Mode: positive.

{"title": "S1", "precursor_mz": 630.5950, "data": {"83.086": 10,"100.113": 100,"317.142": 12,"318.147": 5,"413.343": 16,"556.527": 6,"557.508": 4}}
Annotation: Low-mass fragments fit 100.113 C6H14N+, 83.086 C6H11+. Retention time: 8.3 min.

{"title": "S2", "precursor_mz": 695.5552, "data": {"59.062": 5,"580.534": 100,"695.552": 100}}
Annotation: Reads as inorganic or metal-containing ion. Retention time: 8.5 min.

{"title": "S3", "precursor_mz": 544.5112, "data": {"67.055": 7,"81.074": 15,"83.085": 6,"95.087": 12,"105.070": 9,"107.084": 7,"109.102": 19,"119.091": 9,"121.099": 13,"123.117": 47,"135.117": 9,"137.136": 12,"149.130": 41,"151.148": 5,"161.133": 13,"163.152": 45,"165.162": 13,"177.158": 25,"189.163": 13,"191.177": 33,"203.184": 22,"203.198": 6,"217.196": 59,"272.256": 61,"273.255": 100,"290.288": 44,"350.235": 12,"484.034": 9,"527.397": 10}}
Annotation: Low-mass fragments fit 161.133 C12H17+, 151.148 C11H19+, 135.117 C10H15+, 123.117 C9H15+, 109.102 C8H13+, 105.070 C8H9+, 83.085 C6H11+, 67.055 C5H7+. Retention time: 8.9 min.

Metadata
Organism: Mus musculus
Material: Retina
Method: positive ion mode
Genotype: db/m control
Health: control
Study: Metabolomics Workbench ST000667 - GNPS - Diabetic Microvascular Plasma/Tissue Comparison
Tags: Metabolomics Workbench, ST000667, MS analysis
